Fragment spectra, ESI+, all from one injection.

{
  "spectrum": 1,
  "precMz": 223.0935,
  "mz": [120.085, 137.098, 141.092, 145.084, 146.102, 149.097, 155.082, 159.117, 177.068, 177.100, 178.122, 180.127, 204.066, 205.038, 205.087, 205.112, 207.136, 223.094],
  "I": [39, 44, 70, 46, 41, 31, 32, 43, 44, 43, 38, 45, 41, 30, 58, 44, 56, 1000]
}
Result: Ion formula probably C10H16NaO4+. RT 2.1 min.

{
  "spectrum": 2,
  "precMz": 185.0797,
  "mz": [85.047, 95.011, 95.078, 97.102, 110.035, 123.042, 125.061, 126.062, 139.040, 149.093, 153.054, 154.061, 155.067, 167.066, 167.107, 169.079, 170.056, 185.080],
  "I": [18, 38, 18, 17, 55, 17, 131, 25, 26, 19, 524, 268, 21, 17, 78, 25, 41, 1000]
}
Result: Likely formula C9H12O4 ([M+H]+, ion C9H13O4+). A better scan would help confirm this. Estimated probability 0.88. RT 2.2 min.
Fragment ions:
185.080: C9H13O4+ precursor
154.061: C8H10O3+•
153.054: C8H9O3+ loss of CH4O
110.035: C6H6O2+•
95.011: C5H3O2+ loss of C4H10O2
Candidates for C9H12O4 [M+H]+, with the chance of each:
3,4,5-Trimethoxyphenol, COc1cc(O)cc(OC)c1OC (27%)
2,4,5-trimethoxyphenol, COc1cc(OC)c(OC)cc1O (7%)
2,3,5-trimethoxyphenol, COc1cc(O)c(OC)c(OC)c1 (5%)
not listed (61%)

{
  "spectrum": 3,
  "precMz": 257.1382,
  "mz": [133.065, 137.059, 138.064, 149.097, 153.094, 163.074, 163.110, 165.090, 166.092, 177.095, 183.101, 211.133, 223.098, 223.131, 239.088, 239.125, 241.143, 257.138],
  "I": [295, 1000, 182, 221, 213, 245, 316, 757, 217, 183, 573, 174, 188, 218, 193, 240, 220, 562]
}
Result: Ion formula probably C13H21O5+. A better scan would help confirm this. Estimated probability 0.80. RT 2.5 min.
Fragment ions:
257.138: C13H21O5+ precursor
239.125: C13H19O4+ loss of H2O
211.133: C12H19O3+ loss of CH2O2
183.101: C10H15O3+ loss of C3H6O2
165.090: C10H13O2+ loss of C3H8O3
163.110: C11H15O+ loss of C2H6O4
163.074: C10H11O2+ loss of C3H10O3
149.097: C10H13O+
137.059: C8H9O2+
133.065: C9H9O+

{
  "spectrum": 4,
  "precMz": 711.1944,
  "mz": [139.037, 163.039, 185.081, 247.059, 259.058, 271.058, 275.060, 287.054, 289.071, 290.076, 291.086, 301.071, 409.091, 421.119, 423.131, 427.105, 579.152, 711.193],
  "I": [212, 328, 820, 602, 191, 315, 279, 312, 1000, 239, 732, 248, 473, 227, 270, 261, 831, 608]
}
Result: Likely formula C35H34O16 ([M+H]+, ion C35H35O16+). A better scan would help confirm this. Estimated probability 0.89. RT 2.2 min.
Fragment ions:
711.193: C35H35O16+ precursor
427.105: C15H23O14+
409.091: C22H17O8+
301.071: C16H13O6+
291.086: C15H15O6+
289.071: C15H13O6+
287.054: C15H11O6+
275.060: C7H15O11+
271.058: C15H11O5+
259.058: C14H11O5+
247.059: C13H11O5+
163.039: C9H7O3+
139.037: C7H7O3+
Candidates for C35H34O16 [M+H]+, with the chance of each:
Oc1cc(O)c2c(c1)OC(c1ccc(O)c(O)c1)C(OC1OCC(O)C(O)C1O)C2c1c(O)cc(O)c2c1OC(c1ccc(O)c(O)c1)C(O)C2 (in silico) (7%)
Oc1cc(O)c2c(c1)OC(c1ccc(O)c(O)c1)C(O)C2c1c(OC2OCC(O)C(O)C2O)cc(O)c2c1OC(c1ccc(O)c(O)c1)C(O)C2 (6%)
not listed (87%)

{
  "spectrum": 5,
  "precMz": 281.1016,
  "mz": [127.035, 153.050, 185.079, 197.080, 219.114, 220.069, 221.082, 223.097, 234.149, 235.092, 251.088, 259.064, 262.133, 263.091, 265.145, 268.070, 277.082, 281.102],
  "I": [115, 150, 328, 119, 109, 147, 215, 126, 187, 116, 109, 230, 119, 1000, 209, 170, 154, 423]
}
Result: Ion formula probably C14H17O6+. RT 2.3 min.

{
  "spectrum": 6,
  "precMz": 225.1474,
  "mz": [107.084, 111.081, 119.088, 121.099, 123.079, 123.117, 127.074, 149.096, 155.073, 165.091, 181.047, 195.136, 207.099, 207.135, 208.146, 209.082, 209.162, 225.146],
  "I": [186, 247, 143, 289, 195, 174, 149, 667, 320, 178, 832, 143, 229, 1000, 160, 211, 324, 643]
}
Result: Ion formula probably C13H21O3+. Estimated probability 0.85. RT 2.5 min.
Fragment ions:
225.146: C13H21O3+ precursor
208.146: C13H20O2+•
207.135: C13H19O2+ loss of H2O
165.091: C10H13O2+ loss of C3H8O
149.096: C10H13O+ loss of C3H8O2
127.074: C7H11O2+ loss of C6H10O
123.117: C9H15+
123.079: C8H11O+
111.081: C7H11O+
107.084: C8H11+

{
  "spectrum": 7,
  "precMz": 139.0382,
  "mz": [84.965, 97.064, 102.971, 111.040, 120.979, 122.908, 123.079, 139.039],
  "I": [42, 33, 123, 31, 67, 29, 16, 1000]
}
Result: Composition C7H7O3+; not identified further. A better scan would help confirm this. RT 2.1 min.

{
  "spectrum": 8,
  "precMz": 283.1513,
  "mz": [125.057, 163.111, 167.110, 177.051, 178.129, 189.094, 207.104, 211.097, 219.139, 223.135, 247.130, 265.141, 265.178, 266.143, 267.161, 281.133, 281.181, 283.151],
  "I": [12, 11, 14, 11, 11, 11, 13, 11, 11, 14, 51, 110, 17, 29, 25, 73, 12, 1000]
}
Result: Ion formula probably C13H24NaO5+. RT 2.6 min.

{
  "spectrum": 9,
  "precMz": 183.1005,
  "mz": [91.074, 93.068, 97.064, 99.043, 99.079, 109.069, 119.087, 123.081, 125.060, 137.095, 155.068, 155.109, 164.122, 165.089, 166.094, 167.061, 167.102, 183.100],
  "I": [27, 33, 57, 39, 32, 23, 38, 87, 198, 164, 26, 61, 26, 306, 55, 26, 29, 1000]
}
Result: Likely formula C10H14O3 ([M+H]+, ion C10H15O3+). Estimated probability 0.90. RT 2.1 min.
Fragment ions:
183.100: C10H15O3+ precursor
165.089: C10H13O2+ loss of H2O
155.068: C8H11O3+ loss of C2H4
137.095: C9H13O+ loss of CH2O2
125.060: C7H9O2+ loss of C3H6O
123.081: C8H11O+ loss of C2H4O2
99.079: C6H11O+ loss of C4H4O2
99.043: C5H7O2+ loss of C5H8O
97.064: C6H9O+ loss of C4H6O2
91.074: C4H11O2+ loss of C6H4O

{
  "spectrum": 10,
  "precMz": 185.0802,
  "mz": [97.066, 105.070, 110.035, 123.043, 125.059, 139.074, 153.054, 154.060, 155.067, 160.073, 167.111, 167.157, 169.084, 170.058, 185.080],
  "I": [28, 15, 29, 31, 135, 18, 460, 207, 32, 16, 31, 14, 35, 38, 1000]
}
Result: [M+H]+ of C9H12O4; best candidate, uncertain: 3,4,5-Trimethoxyphenol, COc1cc(O)cc(OC)c1OC. Class: Phenols. Estimated probability 0.51. RT 2.2 min.
Fragment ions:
185.080: C9H13O4+ precursor
153.054: C8H9O3+ loss of CH4O
125.059: C7H9O2+ loss of C2H4O2
123.043: C7H7O2+ loss of C2H6O2
Candidates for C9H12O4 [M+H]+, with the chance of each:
3,4,5-Trimethoxyphenol, COc1cc(O)cc(OC)c1OC (51%)
2,3,5-trimethoxyphenol, COc1cc(O)c(OC)c(OC)c1 (6%)
2,4,5-trimethoxyphenol, COc1cc(OC)c(OC)cc1O (6%)
2,4,6-Trimethoxyphenol, COc1cc(OC)c(O)c(OC)c1 (5%)
not listed (32%)

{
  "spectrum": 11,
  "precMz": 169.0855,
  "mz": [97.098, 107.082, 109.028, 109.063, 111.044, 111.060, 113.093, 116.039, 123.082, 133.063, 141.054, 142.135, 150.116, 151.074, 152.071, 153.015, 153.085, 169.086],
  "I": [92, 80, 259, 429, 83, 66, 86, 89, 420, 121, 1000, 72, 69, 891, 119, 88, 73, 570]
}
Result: Likely formula C9H12O3 ([M+H]+, ion C9H13O3+). Estimated probability 0.85. RT 2.0 min.
Fragment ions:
169.086: C9H13O3+ precursor
151.074: C9H11O2+ loss of H2O
141.054: C7H9O3+ loss of C2H4
133.063: C9H9O+ loss of 2 H2O
111.044: C6H7O2+ loss of C3H6O
109.028: C6H5O2+ loss of C3H8O

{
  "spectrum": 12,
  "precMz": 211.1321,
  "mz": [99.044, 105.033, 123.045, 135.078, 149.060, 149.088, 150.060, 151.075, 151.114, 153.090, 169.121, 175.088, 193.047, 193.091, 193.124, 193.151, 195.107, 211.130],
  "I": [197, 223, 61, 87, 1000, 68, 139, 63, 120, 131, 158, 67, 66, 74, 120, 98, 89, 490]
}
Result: Likely formula C12H18O3 ([M+H]+, ion C12H19O3+). A better scan would help confirm this. Estimated probability 0.87. RT 2.3 min.
Fragment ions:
211.130: C12H19O3+ precursor
169.121: C10H17O2+ loss of C2H2O
153.090: C9H13O2+ loss of C3H6O
151.075: C9H11O2+ loss of C3H8O
149.060: C9H9O2+ loss of C3H10O
105.033: C7H5O+
99.044: C5H7O2+

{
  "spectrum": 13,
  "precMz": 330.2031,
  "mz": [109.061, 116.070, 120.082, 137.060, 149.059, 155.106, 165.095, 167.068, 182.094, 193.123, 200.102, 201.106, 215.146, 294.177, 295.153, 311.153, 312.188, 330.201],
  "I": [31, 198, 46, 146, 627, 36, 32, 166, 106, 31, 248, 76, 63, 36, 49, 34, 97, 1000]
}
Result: Likely formula C18H29NO3 ([M+Na]+, ion C18H29NNaO3+). A better scan would help confirm this. Estimated probability 0.71. RT 2.3 min.
Fragment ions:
330.201: C18H29NNaO3+ precursor
200.102: C11H15NNaO+
193.123: C12H17O2+
182.094: C11H13NNa+
167.068: C7H12NaO3+
155.106: C9H15O2+
149.059: C9H9O2+
137.060: C8H9O2+
116.070: C5H10NO2+
109.061: C5H10NaO+

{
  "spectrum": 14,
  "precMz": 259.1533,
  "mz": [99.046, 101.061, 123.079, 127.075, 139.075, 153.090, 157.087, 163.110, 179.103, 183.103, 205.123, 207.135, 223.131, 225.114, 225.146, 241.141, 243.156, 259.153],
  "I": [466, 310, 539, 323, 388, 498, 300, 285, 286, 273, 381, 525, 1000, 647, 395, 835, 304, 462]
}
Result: Likely formula C13H22O5 ([M+H]+, ion C13H23O5+). RT 2.5 min.

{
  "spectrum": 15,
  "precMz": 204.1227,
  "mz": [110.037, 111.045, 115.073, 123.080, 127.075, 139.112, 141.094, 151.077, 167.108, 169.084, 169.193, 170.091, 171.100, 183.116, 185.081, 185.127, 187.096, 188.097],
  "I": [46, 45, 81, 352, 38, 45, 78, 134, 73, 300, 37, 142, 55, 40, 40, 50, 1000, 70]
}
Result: Likely formula C9H14O4 ([M+NH4]+, ion C9H18NO4+). A better scan would help confirm this. Estimated probability 0.92. RT 2.3 min.
Fragment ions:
187.096: C9H15O4+ loss of NH3
123.080: C8H11O+ loss of CH7NO3
111.045: C6H7O2+ loss of C3H11NO2

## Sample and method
Source given for the study: Homo sapiens
Instrument: maXis
Preparation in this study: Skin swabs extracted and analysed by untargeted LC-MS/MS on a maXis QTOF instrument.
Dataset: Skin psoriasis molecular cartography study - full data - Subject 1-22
Tags: Skin, Psoriasis
